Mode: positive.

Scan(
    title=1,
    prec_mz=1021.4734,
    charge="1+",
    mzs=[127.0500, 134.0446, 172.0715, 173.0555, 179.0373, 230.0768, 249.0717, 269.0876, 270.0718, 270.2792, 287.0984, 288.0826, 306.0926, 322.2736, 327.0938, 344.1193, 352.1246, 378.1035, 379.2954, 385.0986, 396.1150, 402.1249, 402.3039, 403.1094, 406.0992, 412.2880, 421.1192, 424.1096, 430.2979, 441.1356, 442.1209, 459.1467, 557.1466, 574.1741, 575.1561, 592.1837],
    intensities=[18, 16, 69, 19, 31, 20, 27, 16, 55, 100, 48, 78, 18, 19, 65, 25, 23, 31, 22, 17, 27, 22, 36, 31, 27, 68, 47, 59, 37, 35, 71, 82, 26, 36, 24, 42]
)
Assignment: Low-mass fragments fit 173.0555 C6H9N2O4+, 172.0715 C6H10N3O3+, 127.0500 C5H7N2O2+. Formula: undetermined. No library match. RT 7.0 min.

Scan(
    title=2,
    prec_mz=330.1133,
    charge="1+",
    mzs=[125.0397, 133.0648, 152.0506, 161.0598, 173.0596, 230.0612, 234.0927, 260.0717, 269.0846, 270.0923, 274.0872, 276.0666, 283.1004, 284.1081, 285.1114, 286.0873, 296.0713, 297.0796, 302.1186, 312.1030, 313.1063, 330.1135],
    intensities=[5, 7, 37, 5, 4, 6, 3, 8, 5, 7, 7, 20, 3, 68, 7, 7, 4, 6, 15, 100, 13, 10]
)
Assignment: C18H17FNO4+; most likely C18H16FNO4 as [M+H]+. No structure assigned. Confidence 0.71. RT 5.8 min.
Possible structures for C18H16FNO4 [M+H]+ (probability): 0.14 COc1cc2c(=O)c3cc(F)cc(CC(=O)O)c3[nH]c2c(C)c1C | 0.04 COc1cc2c(=O)c3c(F)ccc(CC(=O)O)c3[nH]c2c(C)c1C | 0.82 other
Fragment ions: 125.0397 C7H6FO+ | 133.0648 C9H9O+ | 152.0506 C8H7FNO+ | 161.0598 C10H9O2+ | 173.0596 C11H9O2+ | 270.0923 C16H13FNO2+ | 276.0666 C14H11FNO4+ | 284.1081 C17H15FNO2+ | 286.0873 C16H13FNO3+ | 302.1186 C17H17FNO3+ | 312.1030 C18H15FNO3+ | 330.1135 precursor

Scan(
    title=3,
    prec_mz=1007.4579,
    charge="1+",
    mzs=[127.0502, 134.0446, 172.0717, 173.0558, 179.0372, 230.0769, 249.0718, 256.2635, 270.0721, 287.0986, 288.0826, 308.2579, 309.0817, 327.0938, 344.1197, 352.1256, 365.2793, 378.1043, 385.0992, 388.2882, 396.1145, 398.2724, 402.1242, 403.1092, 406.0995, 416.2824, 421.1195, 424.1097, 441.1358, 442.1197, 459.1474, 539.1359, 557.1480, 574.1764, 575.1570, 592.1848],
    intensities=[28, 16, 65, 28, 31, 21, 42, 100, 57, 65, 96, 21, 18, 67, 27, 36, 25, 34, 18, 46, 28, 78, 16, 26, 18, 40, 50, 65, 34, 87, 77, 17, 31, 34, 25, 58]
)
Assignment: Low-mass fragments fit 173.0558 C6H9N2O4+, 127.0502 C5H7N2O2+. Formula: undetermined. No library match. RT 6.8 min.

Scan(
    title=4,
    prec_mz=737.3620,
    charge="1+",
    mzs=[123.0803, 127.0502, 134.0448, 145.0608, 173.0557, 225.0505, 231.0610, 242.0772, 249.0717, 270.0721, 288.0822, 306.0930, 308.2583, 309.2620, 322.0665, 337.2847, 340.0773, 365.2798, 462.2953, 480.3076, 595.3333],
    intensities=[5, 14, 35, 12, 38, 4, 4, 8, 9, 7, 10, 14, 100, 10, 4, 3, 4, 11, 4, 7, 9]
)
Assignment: Best ion formula, uncertain: C31H60O17P+. The selected precursor is its M+2 isotope peak. RT 6.9 min.

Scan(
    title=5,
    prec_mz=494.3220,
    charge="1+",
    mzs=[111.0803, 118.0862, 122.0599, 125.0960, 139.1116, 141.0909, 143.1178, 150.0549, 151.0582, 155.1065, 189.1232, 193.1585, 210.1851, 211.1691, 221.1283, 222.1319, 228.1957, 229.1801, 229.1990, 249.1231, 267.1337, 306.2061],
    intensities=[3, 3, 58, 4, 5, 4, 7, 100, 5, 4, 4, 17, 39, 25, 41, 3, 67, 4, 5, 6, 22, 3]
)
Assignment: Tentatively Vinylamycin, C=C1C=CC(=O)NC(C)C(=O)NC(C(C)C)C(=O)OC(C(C)CCCCCC)C(CCO)C(=O)N1 or a related isomer (C26H43N3O6, [M+H]+). Confidence 0.51. RT 5.8 min.
Possible structures for C26H43N3O6 [M+H]+ (probability): 0.22 Vinylamycin, C=C1C=CC(=O)NC(C)C(=O)NC(C(C)C)C(=O)OC(C(C)CCCCCC)C(CCO)C(=O)N1 | 0.78 other
Fragment ions: 122.0599 C7H8NO+ | 125.0960 C8H13O+ | 139.1116 C9H15O+ | 143.1178 C7H15N2O+ | 150.0549 C8H8NO2+ | 193.1585 C13H21O+ | 210.1851 C13H24NO+ | 211.1691 C13H23O2+ | 221.1283 C12H17N2O2+ | 228.1957 C13H26NO2+ | 249.1231 C13H17N2O3+ | 267.1337 C13H19N2O4+

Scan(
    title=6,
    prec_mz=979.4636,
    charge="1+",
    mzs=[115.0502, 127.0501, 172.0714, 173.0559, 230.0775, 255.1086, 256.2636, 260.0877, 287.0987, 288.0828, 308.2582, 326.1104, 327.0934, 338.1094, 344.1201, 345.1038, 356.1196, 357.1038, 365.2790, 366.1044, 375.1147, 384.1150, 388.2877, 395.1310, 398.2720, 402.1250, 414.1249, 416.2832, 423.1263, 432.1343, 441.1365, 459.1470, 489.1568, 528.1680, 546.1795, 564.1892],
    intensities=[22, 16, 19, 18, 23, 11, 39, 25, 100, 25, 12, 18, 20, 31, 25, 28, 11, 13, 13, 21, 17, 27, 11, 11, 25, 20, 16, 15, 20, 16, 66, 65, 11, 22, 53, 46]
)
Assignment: Low-mass fragments fit 172.0714 C6H10N3O3+, 127.0501 C5H7N2O2+, 115.0502 C4H7N2O2+. Formula: undetermined. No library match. RT 6.8 min.

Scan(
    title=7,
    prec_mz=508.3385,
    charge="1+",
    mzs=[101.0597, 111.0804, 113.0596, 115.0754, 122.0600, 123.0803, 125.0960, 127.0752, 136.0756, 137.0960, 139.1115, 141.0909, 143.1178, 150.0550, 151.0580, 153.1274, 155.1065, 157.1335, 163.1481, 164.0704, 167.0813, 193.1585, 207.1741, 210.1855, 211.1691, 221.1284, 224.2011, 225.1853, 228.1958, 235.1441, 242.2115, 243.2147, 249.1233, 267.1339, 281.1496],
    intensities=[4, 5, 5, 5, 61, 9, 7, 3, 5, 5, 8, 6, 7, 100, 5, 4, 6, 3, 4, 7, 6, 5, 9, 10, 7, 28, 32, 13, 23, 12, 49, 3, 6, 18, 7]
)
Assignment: C27H46N3O6+; most likely C27H45N3O6 as [M+H]+. No structure assigned. Confidence 0.81. RT 6.1 min.
Fragment ions: 101.0597 C5H9O2+ | 111.0804 C7H11O+ | 113.0596 C6H9O2+ | 115.0754 C6H11O2+ | 122.0600 C7H8NO+ | 123.0803 C8H11O+ | 125.0960 C8H13O+ | 136.0756 C8H10NO+ | 137.0960 C9H13O+ | 139.1115 C9H15O+ | 141.0909 C8H13O2+ | 143.1178 C7H15N2O+ | 150.0550 C8H8NO2+ | 153.1274 C10H17O+ | 155.1065 C9H15O2+ | 164.0704 C9H10NO2+ | 167.0813 C8H11N2O2+ | 193.1585 C13H21O+ | 207.1741 C14H23O+ | 210.1855 C13H24NO+ | 211.1691 C13H23O2+ | 221.1284 C12H17N2O2+ | 224.2011 C14H26NO+ | 225.1853 C14H25O2+ | 228.1958 C13H26NO2+ | 235.1441 C13H19N2O2+ | 242.2115 C14H28NO2+ | 249.1233 C13H17N2O3+ | 267.1339 C13H19N2O4+ | 281.1496 C14H21N2O4+

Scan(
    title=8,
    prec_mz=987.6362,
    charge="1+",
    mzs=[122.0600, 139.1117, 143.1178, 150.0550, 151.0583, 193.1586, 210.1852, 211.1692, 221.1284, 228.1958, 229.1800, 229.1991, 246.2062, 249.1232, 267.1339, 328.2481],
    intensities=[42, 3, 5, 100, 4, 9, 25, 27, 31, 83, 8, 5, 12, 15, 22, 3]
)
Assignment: C52H87N6O12+; most likely C26H43N3O6 as [2M+H]+. No structure assigned. Class: Peptidomimetics. Another ion of the same compound would help confirm this. Confidence 0.85. RT 5.8 min.
Fragment ions: 122.0600 C7H8NO+ | 143.1178 C7H15N2O+ | 150.0550 C8H8NO2+ | 193.1586 C13H21O+ | 210.1852 C13H24NO+ | 211.1692 C13H23O2+ | 221.1284 C12H17N2O2+ | 228.1958 C13H26NO2+ | 229.1800 C13H25O3+ | 246.2062 C13H28NO3+ | 249.1232 C13H17N2O3+

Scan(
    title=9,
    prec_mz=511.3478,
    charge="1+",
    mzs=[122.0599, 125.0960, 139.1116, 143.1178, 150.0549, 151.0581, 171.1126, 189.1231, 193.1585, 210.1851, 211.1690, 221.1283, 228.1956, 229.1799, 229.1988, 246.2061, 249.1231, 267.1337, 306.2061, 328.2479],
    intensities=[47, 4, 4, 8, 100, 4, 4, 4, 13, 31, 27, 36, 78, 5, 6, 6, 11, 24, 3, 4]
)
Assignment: Tentatively Vinylamycin, C=C1C=CC(=O)NC(C)C(=O)NC(C(C)C)C(=O)OC(C(C)CCCCCC)C(CCO)C(=O)N1 or a related isomer (C26H43N3O6, [M+NH4]+). Confidence 0.50. RT 5.8 min.
Possible structures for C26H43N3O6 [M+NH4]+ (probability): 0.29 Vinylamycin, C=C1C=CC(=O)NC(C)C(=O)NC(C(C)C)C(=O)OC(C(C)CCCCCC)C(CCO)C(=O)N1 | 0.71 other
Fragment ions: 122.0599 C7H8NO+ | 125.0960 C8H13O+ | 143.1178 C7H15N2O+ | 150.0549 C8H8NO2+ | 189.1231 C8H17N2O3+ | 193.1585 C13H21O+ | 210.1851 C13H24NO+ | 211.1690 C13H23O2+ | 221.1283 C12H17N2O2+ | 228.1956 C13H26NO2+ | 229.1799 C13H25O3+ | 246.2061 C13H28NO3+ | 249.1231 C13H17N2O3+ | 267.1337 C13H19N2O4+ | 328.2479 C18H34NO4+

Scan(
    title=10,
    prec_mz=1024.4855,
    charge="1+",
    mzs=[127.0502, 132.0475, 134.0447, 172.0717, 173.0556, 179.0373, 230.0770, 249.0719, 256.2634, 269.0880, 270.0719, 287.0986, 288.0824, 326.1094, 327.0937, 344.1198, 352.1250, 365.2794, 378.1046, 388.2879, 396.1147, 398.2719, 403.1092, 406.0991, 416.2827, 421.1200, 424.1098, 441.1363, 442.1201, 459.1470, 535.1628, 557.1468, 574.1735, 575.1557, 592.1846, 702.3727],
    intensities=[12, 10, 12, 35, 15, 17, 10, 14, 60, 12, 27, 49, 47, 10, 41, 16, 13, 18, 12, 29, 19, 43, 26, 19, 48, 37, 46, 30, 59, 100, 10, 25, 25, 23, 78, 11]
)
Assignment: Low-mass fragments fit 173.0556 C6H9N2O4+, 127.0502 C5H7N2O2+. Formula: undetermined. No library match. RT 6.8 min.

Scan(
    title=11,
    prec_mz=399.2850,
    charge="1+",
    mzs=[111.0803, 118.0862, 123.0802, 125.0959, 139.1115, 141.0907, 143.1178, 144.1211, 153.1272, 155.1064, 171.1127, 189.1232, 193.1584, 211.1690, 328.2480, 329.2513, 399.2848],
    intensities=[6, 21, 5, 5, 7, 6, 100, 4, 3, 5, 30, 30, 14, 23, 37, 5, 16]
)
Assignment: Best ion formula, uncertain: C21H39N2O5+. Confidence 0.73. RT 5.8 min.
Fragment ions: 111.0803 C7H11O+ | 118.0862 C5H12NO2+ | 123.0802 C8H11O+ | 125.0959 C8H13O+ | 139.1115 C9H15O+ | 141.0907 C8H13O2+ | 143.1178 C7H15N2O+ | 155.1064 C9H15O2+ | 171.1127 C8H15N2O2+ | 189.1232 C8H17N2O3+ | 193.1584 C13H21O+ | 211.1690 C13H23O2+ | 328.2480 C18H34NO4+ | 399.2848 precursor

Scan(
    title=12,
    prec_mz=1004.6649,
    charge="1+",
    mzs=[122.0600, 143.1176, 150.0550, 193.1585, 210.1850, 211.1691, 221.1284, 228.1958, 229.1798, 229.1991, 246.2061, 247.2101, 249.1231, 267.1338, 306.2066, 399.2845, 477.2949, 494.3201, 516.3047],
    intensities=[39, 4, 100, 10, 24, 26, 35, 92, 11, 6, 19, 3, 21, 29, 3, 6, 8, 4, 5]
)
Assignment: C52H90N7O12+; most likely C26H43N3O6 as [2M+NH4]+. No structure assigned. Class: Peptidomimetics. Another ion of the same compound would help confirm this. Confidence 0.88. RT 5.8 min.
Fragment ions: 122.0600 C7H8NO+ | 150.0550 C8H8NO2+ | 193.1585 C13H21O+ | 210.1850 C13H24NO+ | 211.1691 C13H23O2+ | 221.1284 C12H17N2O2+ | 228.1958 C13H26NO2+ | 229.1798 C13H25O3+ | 246.2061 C13H28NO3+ | 249.1231 C13H17N2O3+ | 267.1338 C13H19N2O4+

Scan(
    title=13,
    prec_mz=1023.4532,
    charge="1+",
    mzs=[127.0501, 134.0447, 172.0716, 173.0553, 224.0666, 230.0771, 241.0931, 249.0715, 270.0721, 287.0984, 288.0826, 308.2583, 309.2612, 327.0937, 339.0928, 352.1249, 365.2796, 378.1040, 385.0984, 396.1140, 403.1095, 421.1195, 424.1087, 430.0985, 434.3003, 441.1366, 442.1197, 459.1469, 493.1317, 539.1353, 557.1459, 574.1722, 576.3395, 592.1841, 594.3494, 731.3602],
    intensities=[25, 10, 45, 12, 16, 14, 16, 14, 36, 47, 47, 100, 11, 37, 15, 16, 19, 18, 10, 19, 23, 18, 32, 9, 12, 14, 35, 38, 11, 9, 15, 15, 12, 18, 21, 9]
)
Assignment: Low-mass fragments fit 173.0553 C6H9N2O4+, 127.0501 C5H7N2O2+. Formula: undetermined. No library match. RT 6.5 min.

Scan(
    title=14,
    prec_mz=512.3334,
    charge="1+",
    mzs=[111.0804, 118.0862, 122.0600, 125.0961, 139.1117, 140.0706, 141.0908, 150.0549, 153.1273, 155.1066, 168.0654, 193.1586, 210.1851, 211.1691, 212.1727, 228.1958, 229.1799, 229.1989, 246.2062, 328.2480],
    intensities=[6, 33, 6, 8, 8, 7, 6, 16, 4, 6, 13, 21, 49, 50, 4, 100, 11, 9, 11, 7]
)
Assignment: Low-mass fragments fit 118.0862 C5H12NO2+. Ranked ion formulas (unconfirmed): C24H51NO8P+ (score 0.32, explains 93%); C26H46N3O7+ (score 0.26, explains 93%). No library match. RT 5.6 min.

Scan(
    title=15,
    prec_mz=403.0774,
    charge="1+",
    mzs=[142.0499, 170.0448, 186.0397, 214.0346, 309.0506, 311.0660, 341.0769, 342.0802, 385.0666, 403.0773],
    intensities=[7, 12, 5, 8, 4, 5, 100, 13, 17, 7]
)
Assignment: Mass differences fit H2O to 385.0666. Ranked ion formulas (unconfirmed): C18H15N2O9+ (score 0.78, explains 88%); C19H19N2O4S2+ (score 0.14, explains 96%). If C18H15N2O9+: fragments: 385.0666 C18H13N2O8+, 341.0769 C17H13N2O6+, 311.0660 C16H11N2O5+, 309.0506 C16H9N2O5+, 214.0346 C8H8NO6+, 186.0397 C7H8NO5+, 170.0448 C7H8NO4+, 142.0499 C6H8NO3+. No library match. RT 7.1 min.

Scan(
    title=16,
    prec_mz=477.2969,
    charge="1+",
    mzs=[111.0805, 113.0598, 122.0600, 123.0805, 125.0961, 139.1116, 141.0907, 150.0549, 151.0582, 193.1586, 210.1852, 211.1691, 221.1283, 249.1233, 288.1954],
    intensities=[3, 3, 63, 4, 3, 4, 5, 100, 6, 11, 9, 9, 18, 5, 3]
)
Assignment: Best ion formula, uncertain: C26H41N2O6+. Another ion of the same compound would help confirm this. Confidence 0.88. RT 5.8 min.
Fragment ions: 122.0600 C7H8NO+ | 123.0805 C8H11O+ | 141.0907 C8H13O2+ | 150.0549 C8H8NO2+ | 193.1586 C13H21O+ | 210.1852 C13H24NO+ | 211.1691 C13H23O2+ | 221.1283 C12H17N2O2+ | 249.1233 C13H17N2O3+

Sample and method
Organism or sample type: Streptomyces sp.
MS platform: Q Exactive
Study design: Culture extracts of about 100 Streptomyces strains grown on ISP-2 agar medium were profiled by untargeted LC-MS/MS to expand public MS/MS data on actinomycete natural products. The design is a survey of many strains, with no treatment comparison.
Run details: material: culture extract; time: 14 days; method: C18 reversed phase, positive mode DDA, Q Exactive; medium: ISP-2 agar; extract: methanol
Project: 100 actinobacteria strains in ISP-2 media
